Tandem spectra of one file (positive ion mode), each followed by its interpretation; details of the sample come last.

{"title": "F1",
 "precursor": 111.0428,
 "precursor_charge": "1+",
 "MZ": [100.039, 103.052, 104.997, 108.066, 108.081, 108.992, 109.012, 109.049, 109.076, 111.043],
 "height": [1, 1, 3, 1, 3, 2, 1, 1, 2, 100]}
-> Not annotated. It comes off at 645 s. Energy setting: 6.

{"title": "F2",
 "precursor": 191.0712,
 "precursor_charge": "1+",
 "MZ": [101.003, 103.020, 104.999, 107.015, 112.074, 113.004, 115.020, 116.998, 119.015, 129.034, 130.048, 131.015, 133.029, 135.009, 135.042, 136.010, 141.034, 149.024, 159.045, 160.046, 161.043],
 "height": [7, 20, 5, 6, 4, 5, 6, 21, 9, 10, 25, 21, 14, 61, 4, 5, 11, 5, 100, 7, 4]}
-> Likely iron adduct ion: FeC7H19O2+. Estimated probability 0.67. It comes off at 647 s. Energy setting: 13.

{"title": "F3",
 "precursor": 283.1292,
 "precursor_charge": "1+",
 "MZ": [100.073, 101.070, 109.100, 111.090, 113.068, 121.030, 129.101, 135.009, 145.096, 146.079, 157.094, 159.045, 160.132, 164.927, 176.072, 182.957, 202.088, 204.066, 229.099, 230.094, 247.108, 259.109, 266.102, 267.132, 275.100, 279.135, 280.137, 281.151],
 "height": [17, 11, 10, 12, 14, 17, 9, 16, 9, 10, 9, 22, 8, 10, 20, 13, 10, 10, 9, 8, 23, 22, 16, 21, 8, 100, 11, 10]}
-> Reads as metal adduct ion. Estimated probability 0.54. It comes off at 647 s. Energy setting: 20.

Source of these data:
Species: Homo sapiens
Mass spectrometer: Agilent 6550 QTOF
Method: HILIC positive mode
Material: follicular fluid
Sample: fertility status: Control; sample source: Follicular fluid
Data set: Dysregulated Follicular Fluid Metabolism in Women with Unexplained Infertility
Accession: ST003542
